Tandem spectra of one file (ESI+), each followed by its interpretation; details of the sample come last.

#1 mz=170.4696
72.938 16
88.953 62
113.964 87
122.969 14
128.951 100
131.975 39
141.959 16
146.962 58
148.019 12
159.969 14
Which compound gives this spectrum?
Reads as inorganic or metal-containing ion. Retention 11.2 min.

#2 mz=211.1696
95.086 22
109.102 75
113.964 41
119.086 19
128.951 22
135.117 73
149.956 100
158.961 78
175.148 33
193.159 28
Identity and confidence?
Fragments: 175.148 C13H19+, 135.117 C10H15+, 109.102 C8H13+. Ion formula C13H23O2+; adduct and structure open. Possibly formed in the source. Retention 11.5 min.

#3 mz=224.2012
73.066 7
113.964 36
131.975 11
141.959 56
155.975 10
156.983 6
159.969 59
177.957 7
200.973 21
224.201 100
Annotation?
Ion formula C14H26NO+; adduct and structure open. Some main peaks are unassigned, so the spectrum may be mixed. Retention 11.5 min.

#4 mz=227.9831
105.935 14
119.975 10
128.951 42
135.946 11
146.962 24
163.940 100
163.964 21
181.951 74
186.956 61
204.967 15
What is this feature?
Reads as inorganic or metal-containing ion. Retention 11.6 min.

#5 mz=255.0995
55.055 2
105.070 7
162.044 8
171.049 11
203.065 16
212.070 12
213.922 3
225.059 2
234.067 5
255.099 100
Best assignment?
Ion formula C14H16NaO3+; adduct and structure open. Another ion of the same compound would help confirm this. Retention 11.6 min.

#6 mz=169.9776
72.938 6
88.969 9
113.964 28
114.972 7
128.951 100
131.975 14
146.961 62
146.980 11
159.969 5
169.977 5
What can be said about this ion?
Reads as inorganic or metal-containing ion. Retention 11.6 min.

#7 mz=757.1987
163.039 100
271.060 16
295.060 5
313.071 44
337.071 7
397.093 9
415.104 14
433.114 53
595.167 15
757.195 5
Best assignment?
Peaks explained: 595.167 C27H31O15+, 433.114 C21H21O10+, 415.104 C21H19O9+, 313.071 C17H13O6+, 271.060 C15H11O5+, 163.039 C9H7O3+. Tentatively O=C(C=Cc1ccc(O)c(O)c1)OCC1OC(OC2C(c3c(O)cc4oc(-c5ccc(O)cc5)cc(=O)c4c3O)OC(CO)C(O)C2O)C(O)C(O)C1O or a related isomer (C36H36O18, [M+H]+). Retention 12.1 min.
Structure candidates for C36H36O18 [M+H]+, most likely first: O=C(C=Cc1ccc(O)c(O)c1)OCC1OC(OC2C(c3c(O)cc4oc(-c5ccc(O)cc5)cc(=O)c4c3O)OC(CO)C(O)C2O)C(O)C(O)C1O (0.23); Isovitexin 7-O-(6'''-caffeoyl)-glucopyranoside, O=C(C=Cc1ccc(O)c(O)c1)OCC1OC(Oc2cc3oc(-c4ccc(O)cc4)cc(=O)c3c(O)c2C2OC(CO)C(O)C(O)C2O)C(O)C(O)C1O (0.08); other (0.69)

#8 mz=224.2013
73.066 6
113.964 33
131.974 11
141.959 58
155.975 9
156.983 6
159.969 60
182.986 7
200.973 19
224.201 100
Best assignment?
Ion formula C14H26NO+; adduct and structure open. Some main peaks are unassigned, so the spectrum may be mixed. Retention 12.1 min.

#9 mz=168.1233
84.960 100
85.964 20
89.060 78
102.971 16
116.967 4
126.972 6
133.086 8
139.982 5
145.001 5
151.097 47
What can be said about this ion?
Peaks explained: 151.097 C6H15O4+, 133.086 C6H13O3+, 89.060 C4H9O2+. Ion C6H18NO4+, likely [M+NH4]+ of C6H14O4; structure open. Some main peaks are unassigned, so the spectrum may be mixed. Retention 12.2 min.

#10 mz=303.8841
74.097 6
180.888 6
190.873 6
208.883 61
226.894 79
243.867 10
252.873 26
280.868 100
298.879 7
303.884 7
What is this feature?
Reads as inorganic or metal-containing ion. Retention 12.2 min.

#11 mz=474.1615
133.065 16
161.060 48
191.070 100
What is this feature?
Ion C20H28NO12+, likely [M+NH4]+ of C20H24O12; structure open. This scan alone may not settle the call. Retention 12.9 min.

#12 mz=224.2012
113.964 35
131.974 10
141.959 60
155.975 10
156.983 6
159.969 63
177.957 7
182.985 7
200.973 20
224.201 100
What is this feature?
Ion formula C14H26NO+; adduct and structure open. Some main peaks are unassigned, so the spectrum may be mixed. Retention 13.5 min.

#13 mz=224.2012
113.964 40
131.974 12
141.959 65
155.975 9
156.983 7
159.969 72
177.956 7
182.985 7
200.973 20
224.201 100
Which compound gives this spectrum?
Ion formula C14H26NO+; adduct and structure open. Some main peaks are unassigned, so the spectrum may be mixed. Retention 14.3 min.

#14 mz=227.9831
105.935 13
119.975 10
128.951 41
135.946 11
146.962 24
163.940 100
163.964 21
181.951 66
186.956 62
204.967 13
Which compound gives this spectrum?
Reads as inorganic or metal-containing ion. Retention 14.3 min.

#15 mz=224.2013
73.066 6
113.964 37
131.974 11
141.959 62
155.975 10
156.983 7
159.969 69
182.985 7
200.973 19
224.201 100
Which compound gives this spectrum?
Ion formula C14H26NO+; adduct and structure open. Some main peaks are unassigned, so the spectrum may be mixed. Retention 15.0 min.

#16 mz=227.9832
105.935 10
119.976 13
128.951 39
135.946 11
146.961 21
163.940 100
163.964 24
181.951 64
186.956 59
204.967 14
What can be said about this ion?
Reads as inorganic or metal-containing ion. Retention 15.1 min.

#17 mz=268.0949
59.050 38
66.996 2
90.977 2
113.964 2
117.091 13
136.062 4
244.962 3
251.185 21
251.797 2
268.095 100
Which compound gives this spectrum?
Ion formula probably C14H15NNaO3+. Another ion of the same compound would help confirm this. Retention 15.1 min.

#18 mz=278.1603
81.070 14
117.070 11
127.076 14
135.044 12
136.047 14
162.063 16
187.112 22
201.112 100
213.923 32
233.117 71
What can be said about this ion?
Ion formula C12H24NO6+; adduct and structure open. This scan alone may not settle the call. Some main peaks are unassigned, so the spectrum may be mixed. Retention 15.3 min.

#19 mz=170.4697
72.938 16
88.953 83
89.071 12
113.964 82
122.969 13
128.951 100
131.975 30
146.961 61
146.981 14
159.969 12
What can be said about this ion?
Reads as inorganic or metal-containing ion. Retention 15.4 min.

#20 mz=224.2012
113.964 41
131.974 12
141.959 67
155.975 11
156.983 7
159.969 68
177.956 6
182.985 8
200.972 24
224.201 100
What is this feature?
Ion formula C14H26NO+; adduct and structure open. Some main peaks are unassigned, so the spectrum may be mixed. Retention 15.9 min.

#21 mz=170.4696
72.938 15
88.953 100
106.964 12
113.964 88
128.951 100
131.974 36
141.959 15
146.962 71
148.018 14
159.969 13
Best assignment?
Reads as inorganic or metal-containing ion. Retention 16.0 min.

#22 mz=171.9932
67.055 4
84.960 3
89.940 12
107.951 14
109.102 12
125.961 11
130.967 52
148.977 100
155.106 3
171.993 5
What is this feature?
Reads as inorganic or metal-containing ion. Retention 16.1 min.

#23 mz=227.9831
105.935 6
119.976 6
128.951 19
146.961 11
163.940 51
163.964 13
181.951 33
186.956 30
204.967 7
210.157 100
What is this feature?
Reads as inorganic or metal-containing ion. Retention 16.3 min.

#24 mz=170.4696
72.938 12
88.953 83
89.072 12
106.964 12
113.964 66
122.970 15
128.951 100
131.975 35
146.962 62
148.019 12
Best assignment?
Reads as inorganic or metal-containing ion. Retention 16.8 min.

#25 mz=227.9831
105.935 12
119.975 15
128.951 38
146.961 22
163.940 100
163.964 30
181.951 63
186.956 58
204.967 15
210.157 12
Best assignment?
Reads as inorganic or metal-containing ion. Retention 16.9 min.

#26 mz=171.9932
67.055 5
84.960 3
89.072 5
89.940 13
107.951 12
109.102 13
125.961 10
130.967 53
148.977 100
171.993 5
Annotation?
Reads as inorganic or metal-containing ion. Retention 16.9 min.

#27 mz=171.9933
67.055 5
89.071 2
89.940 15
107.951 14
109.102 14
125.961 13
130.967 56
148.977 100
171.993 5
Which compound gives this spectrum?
Reads as inorganic or metal-containing ion. Retention 17.3 min.

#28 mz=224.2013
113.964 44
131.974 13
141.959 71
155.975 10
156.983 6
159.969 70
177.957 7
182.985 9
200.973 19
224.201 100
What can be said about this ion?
Ion formula C14H26NO+; adduct and structure open. Some main peaks are unassigned, so the spectrum may be mixed. Retention 17.3 min.

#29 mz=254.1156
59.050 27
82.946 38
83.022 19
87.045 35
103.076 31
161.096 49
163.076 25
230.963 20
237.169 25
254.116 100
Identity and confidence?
Ion C14H17NNaO2+, likely [M+Na]+ of C14H17NO2; structure open. Another ion of the same compound would help confirm this. Retention 17.7 min.

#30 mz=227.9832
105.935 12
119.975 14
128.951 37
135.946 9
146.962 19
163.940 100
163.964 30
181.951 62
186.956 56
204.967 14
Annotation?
Reads as inorganic or metal-containing ion. Retention 18.3 min.

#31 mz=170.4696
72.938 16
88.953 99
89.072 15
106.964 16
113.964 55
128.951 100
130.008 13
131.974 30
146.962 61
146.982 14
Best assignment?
Reads as inorganic or metal-containing ion. Retention 18.4 min.

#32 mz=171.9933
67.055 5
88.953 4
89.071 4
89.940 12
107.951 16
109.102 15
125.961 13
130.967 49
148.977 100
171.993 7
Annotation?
Reads as inorganic or metal-containing ion. Retention 18.4 min.

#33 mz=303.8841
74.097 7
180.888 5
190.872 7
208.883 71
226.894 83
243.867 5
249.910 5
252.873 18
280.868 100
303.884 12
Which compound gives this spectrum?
Reads as inorganic or metal-containing ion. Retention 18.5 min.

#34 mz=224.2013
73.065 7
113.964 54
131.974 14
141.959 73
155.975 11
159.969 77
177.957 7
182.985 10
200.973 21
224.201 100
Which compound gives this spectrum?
Ion formula C14H26NO+; adduct and structure open. Some main peaks are unassigned, so the spectrum may be mixed. Retention 18.6 min.

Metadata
Source: Piper sarmentosum
Instrument: Q Exactive
Sample metadata: material: leaf
Title: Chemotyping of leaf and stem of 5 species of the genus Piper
Keywords: piper
MassIVE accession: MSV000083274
